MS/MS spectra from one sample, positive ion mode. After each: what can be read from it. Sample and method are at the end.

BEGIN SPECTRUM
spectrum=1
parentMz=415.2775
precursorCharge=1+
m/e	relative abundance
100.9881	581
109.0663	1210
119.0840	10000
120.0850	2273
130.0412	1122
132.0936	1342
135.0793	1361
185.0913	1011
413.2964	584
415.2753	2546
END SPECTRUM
Tentative composition C24H40NaO4+. Confidence 0.84. Retention 8.1 min. Energy setting: 31.
Assigned peaks: m/z 119.0840 C9H11+; m/z 130.0412 C9H6O+•; m/z 135.0793 C9H11O+; m/z 185.0913 C11H14NaO+; m/z 415.2753 C24H40NaO4+ (precursor)

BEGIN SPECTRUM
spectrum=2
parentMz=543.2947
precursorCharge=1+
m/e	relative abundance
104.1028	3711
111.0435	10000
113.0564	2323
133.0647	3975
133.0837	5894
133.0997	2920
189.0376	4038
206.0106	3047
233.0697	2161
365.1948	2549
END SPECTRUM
Low-mass fragments fit 133.0997 C10H13+, 111.0435 C6H7O2+. No confident formula. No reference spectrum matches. Retention 7.4 min. Energy setting: 41.

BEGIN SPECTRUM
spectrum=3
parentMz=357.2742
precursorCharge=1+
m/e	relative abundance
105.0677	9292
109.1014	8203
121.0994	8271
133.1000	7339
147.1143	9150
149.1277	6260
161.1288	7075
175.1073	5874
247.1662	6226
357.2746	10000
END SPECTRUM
The ion is C24H37O2+. A better scan would help confirm this. Much of the strong signal is not assigned to this ion. Retention 8.4 min. Energy setting: 26.

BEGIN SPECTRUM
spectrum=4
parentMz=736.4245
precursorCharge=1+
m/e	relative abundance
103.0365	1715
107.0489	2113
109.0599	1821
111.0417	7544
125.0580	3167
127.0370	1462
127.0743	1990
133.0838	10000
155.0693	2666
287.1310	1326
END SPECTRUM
Low-mass fragments fit 155.0693 C8H11O3+, 107.0489 C7H7O+. No confident formula. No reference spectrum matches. Retention 7.3 min. Energy setting: 56.

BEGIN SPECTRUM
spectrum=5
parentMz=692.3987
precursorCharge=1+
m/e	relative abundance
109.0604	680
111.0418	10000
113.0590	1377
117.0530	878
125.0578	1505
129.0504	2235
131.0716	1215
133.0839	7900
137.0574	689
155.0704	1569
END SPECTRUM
Low-mass fragments fit 117.0530 C5H9O3+, 113.0590 C6H9O2+. No confident formula. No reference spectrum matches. Retention 7.1 min. Energy setting: 53.

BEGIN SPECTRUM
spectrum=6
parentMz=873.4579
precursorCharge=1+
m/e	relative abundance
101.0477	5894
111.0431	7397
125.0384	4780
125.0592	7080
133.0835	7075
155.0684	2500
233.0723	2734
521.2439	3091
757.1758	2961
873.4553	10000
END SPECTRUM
Low-mass fragments fit 125.0592 C7H9O2+. No confident formula. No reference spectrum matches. Retention 8.0 min. Energy setting: 67.

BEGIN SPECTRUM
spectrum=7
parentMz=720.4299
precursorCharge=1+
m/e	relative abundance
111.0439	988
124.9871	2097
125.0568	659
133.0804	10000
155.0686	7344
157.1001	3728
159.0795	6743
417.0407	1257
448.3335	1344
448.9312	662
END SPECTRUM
Low-mass fragments fit 157.1001 C12H13+, 111.0439 C6H7O2+. No confident formula. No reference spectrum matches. Retention 7.2 min. Energy setting: 55.

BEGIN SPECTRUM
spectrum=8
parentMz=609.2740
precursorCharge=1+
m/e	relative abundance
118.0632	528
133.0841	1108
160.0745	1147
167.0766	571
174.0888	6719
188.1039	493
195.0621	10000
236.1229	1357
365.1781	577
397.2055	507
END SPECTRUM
The ion is C33H41N2O9+. Retention 7.4 min. Energy setting: 46.

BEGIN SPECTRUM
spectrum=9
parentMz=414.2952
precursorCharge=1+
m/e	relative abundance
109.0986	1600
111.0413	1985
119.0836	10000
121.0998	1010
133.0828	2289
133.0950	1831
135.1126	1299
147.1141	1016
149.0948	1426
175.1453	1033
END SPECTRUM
The ion is C26H40NO3+. A better scan would help confirm this. Confidence 0.91. Retention 7.6 min. Energy setting: 31.
Assigned peaks: m/z 119.0836 C9H11+; m/z 121.0998 C9H13+; m/z 149.0948 C10H13O+

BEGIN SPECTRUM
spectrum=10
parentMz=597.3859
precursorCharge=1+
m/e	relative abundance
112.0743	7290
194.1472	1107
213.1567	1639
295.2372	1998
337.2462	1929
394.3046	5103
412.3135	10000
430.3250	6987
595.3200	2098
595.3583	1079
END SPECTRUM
Tentative composition C35H53N2O6+. Confidence 0.66. Retention 7.1 min. Energy setting: 45.
Assigned peaks: m/z 112.0743 C6H10NO+; m/z 213.1567 C11H21N2O2+; m/z 295.2372 C17H31N2O2+; m/z 337.2462 C19H33N2O3+; m/z 394.3046 C24H42O4+•

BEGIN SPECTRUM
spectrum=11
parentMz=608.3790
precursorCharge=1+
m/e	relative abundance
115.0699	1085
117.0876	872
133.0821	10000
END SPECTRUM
Tentative composition C26H58NO14+. A better scan would help confirm this. Much of the strong signal is not assigned to this ion. Retention 7.2 min. Energy setting: 46.

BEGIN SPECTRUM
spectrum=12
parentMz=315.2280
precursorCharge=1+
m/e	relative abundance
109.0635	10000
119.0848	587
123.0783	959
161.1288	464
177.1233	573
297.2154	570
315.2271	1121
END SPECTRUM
Tentative composition C21H31O2+. This spectrum alone may not be enough to confirm it. Confidence 0.69. Retention 7.7 min. Energy setting: 23.
Ranked candidates for C21H30O2 [M+H]+: progesterone, CC(=O)C1CCC2C3CCC4=CC(=O)CCC4(C)C3CCC12C: 0.38; C=C1CCC(O)CC1=CC=C1CCCC2(C)C(C(C)=O)CCC12: 0.05; CC(=O)C1CCC2C1CCC1(C)C2CCC2=CC(=O)CCC21C: 0.04; CC(C)C12CCC3C(CCC4=CC(=O)CCC43C)C1CCC2=O: 0.03; something else: 0.50
Assigned peaks: m/z 109.0635 C7H9O+; m/z 119.0848 C9H11+ (C12H20O2 lost); m/z 315.2271 C21H31O2+ (precursor)

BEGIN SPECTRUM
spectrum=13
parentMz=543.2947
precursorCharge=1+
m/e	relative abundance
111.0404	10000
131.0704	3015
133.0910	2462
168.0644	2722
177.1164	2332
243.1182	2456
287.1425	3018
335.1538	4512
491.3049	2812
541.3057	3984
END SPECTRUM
Low-mass fragments fit 168.0644 C8H10NO3+. No confident formula. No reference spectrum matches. Retention 7.1 min. Energy setting: 41.

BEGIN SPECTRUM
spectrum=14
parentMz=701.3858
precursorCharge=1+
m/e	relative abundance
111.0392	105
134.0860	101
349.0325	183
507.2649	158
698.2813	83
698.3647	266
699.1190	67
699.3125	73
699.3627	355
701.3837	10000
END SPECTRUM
Tentative composition C30H62NaO16+. Another ion of the same compound would help confirm this. Retention 7.7 min. Energy setting: 54.

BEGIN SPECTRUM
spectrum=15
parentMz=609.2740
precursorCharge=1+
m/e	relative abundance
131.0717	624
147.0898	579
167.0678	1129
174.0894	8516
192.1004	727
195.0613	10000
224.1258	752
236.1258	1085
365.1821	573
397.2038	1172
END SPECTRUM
The ion is C33H41N2O9+. Retention 7.7 min. Energy setting: 46.

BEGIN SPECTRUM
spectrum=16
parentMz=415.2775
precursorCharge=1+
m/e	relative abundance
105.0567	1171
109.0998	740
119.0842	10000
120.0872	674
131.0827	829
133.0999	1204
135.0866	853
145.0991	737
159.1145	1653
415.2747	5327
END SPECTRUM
Low-mass fragments fit 145.0991 C11H13+, 133.0999 C10H13+, 119.0842 C9H11+, 109.0998 C8H13+. No confident formula. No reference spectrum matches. Retention 8.0 min. Energy setting: 31.

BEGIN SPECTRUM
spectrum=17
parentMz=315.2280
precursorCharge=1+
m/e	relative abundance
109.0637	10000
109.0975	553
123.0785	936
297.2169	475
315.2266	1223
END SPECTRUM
Tentatively progesterone, CC(=O)C1CCC2C3CCC4=CC(=O)CCC4(C)C3CCC12C (C21H30O2, [M+H]+). Class: Steroids and steroid derivatives. Confidence 0.59. Retention 7.3 min. Energy setting: 23.
Ranked candidates for C21H30O2 [M+H]+: progesterone, CC(=O)C1CCC2C3CCC4=CC(=O)CCC4(C)C3CCC12C: 0.59; C=C1CCC(O)CC1=CC=C1CCCC2(C)C(C(C)=O)CCC12: 0.08; CC(=O)C1CCC2C1CCC1(C)C2CCC2=CC(=O)CCC21C: 0.07; CC(C)C12CCC3C(CCC4=CC(=O)CCC43C)C1CCC2=O: 0.04; something else: 0.22
Assigned peaks: m/z 109.0637 C7H9O+; m/z 123.0785 C8H11O+ (C13H20O lost); m/z 315.2266 C21H31O2+ (precursor)

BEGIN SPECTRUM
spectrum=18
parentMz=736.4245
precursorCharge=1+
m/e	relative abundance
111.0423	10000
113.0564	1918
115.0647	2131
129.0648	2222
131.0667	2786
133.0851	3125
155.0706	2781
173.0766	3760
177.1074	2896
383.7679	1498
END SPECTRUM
Low-mass fragments fit 133.0851 C6H13O3+, 129.0648 C5H9N2O2+. No confident formula. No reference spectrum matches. Retention 7.5 min. Energy setting: 56.

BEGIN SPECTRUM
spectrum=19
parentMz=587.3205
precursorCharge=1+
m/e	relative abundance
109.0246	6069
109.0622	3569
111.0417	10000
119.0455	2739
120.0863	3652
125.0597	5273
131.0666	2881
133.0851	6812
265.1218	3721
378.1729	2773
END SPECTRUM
Low-mass fragments fit 133.0851 C6H13O3+. No confident formula. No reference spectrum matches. Retention 7.1 min. Energy setting: 45.

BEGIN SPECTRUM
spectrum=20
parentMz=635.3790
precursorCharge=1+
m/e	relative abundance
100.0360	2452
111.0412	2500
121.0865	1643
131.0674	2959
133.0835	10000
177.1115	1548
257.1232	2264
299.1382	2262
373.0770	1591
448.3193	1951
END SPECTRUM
Tentative composition C28H59O15+. Another ion of the same compound would help confirm this. Much of the strong signal is not assigned to this ion. Retention 7.3 min. Energy setting: 48.

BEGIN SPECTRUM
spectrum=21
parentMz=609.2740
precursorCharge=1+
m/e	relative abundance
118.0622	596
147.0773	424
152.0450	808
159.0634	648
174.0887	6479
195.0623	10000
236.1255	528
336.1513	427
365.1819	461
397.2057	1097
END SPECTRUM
The ion is C33H41N2O9+. A better scan would help confirm this. Retention 7.9 min. Energy setting: 46.

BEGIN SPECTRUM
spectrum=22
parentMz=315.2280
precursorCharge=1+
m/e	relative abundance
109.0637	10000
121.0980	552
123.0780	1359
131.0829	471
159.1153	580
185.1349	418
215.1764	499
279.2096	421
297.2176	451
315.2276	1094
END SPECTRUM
[M+H]+ of C21H30O2; a weak lead is progesterone, CC(=O)C1CCC2C3CCC4=CC(=O)CCC4(C)C3CCC12C or something close to it. Class: Steroids and steroid derivatives. A better scan would help confirm this. Confidence 0.67. Retention 8.0 min. Energy setting: 23.
Ranked candidates for C21H30O2 [M+H]+: progesterone, CC(=O)C1CCC2C3CCC4=CC(=O)CCC4(C)C3CCC12C: 0.47; CC(=O)C1CCC2C1CCC1(C)C2CCC2=CC(=O)CCC21C: 0.14; C=C1CCC(O)CC1=CC=C1CCCC2(C)C(C(C)=O)CCC12: 0.09; CC(C)C12CCC3C(CCC4=CC(=O)CCC43C)C1CCC2=O: 0.05; CC(=O)C1CCC2C3CCC4=CCC(=O)CC4(C)C3CCC12C: 0.03; something else: 0.22
Assigned peaks: m/z 109.0637 C7H9O+; m/z 159.1153 C12H15+ (C9H16O2 lost); m/z 215.1764 C16H23+ (C5H8O2 lost); m/z 279.2096 C21H27+ (2 H2O lost); m/z 297.2176 C21H29O+ (H2O lost); m/z 315.2276 C21H31O2+ (precursor)

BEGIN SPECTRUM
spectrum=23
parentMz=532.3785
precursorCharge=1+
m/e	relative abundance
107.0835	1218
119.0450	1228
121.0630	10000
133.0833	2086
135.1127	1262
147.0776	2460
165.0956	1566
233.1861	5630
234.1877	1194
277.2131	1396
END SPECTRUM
No confident formula. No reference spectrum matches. Retention 8.4 min. Energy setting: 40.

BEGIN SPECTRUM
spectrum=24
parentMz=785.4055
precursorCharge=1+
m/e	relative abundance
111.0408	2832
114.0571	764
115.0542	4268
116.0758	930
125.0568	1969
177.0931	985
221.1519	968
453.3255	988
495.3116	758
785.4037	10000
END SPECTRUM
Low-mass fragments fit 115.0542 C9H7+. No confident formula. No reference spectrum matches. Retention 7.7 min. Energy setting: 60.

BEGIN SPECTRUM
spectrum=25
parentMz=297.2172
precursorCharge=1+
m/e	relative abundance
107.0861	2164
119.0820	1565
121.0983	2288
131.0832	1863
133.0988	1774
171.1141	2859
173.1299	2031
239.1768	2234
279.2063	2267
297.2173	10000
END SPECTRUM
The ion is C21H29O+. A better scan would help confirm this. Retention 7.3 min. Energy setting: 21.

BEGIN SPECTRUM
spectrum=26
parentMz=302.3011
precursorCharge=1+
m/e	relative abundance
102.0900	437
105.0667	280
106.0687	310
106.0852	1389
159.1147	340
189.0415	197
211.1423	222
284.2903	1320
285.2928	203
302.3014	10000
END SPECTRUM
The ion is C18H40NO2+. A better scan would help confirm this. Retention 7.9 min. Energy setting: 22.

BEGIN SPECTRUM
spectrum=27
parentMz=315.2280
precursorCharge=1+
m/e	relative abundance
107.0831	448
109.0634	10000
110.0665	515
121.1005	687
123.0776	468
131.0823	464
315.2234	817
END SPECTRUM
Tentatively progesterone, CC(=O)C1CCC2C3CCC4=CC(=O)CCC4(C)C3CCC12C (C21H30O2, [M+H]+). Class: Steroids and steroid derivatives. A better scan would help confirm this. Confidence 0.56. Retention 8.4 min. Energy setting: 23.
Ranked candidates for C21H30O2 [M+H]+: progesterone, CC(=O)C1CCC2C3CCC4=CC(=O)CCC4(C)C3CCC12C: 0.56; C=C1CCC(O)CC1=CC=C1CCCC2(C)C(C(C)=O)CCC12: 0.07; CC(=O)C1CCC2C1CCC1(C)C2CCC2=CC(=O)CCC21C: 0.06; CC(C)C12CCC3C(CCC4=CC(=O)CCC43C)C1CCC2=O: 0.04; something else: 0.27
Assigned peaks: m/z 109.0634 C7H9O+; m/z 121.1005 C9H13+ (C12H18O2 lost)

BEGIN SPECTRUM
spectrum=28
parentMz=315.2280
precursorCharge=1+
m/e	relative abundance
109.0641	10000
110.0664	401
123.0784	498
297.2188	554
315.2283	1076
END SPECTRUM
[M+H]+ of C21H30O2; a weak lead is progesterone, CC(=O)C1CCC2C3CCC4=CC(=O)CCC4(C)C3CCC12C or something close to it. Class: Steroids and steroid derivatives. A better scan would help confirm this. Confidence 0.66. Retention 7.5 min. Energy setting: 23.
Ranked candidates for C21H30O2 [M+H]+: progesterone, CC(=O)C1CCC2C3CCC4=CC(=O)CCC4(C)C3CCC12C: 0.47; CC(=O)C1CCC2C1CCC1(C)C2CCC2=CC(=O)CCC21C: 0.14; C=C1CCC(O)CC1=CC=C1CCCC2(C)C(C(C)=O)CCC12: 0.09; CC(C)C12CCC3C(CCC4=CC(=O)CCC43C)C1CCC2=O: 0.05; CC(=O)C1CCC2C3CCC4=CCC(=O)CC4(C)C3CCC12C: 0.03; something else: 0.22
Assigned peaks: m/z 109.0641 C7H9O+; m/z 297.2188 C21H29O+ (H2O lost); m/z 315.2283 C21H31O2+ (precursor)

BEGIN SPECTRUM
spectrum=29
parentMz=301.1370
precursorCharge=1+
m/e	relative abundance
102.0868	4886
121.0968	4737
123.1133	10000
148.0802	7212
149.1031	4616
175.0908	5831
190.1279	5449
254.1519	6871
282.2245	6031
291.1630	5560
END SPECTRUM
No confident formula. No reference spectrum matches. Retention 7.2 min. Energy setting: 22.

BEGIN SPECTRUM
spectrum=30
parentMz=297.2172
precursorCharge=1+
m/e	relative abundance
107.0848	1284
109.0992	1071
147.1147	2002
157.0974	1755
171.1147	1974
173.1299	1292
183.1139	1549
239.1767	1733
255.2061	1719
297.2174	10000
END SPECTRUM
The ion is C21H29O+. A better scan would help confirm this. Retention 7.1 min. Energy setting: 21.

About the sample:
Sample origin: Homo sapiens
Instrument: Agilent 6550 QTOF
Run details: method: RPLC positive mode; material: follicular fluid; fertility status: Control; sample source: Follicular fluid
Study: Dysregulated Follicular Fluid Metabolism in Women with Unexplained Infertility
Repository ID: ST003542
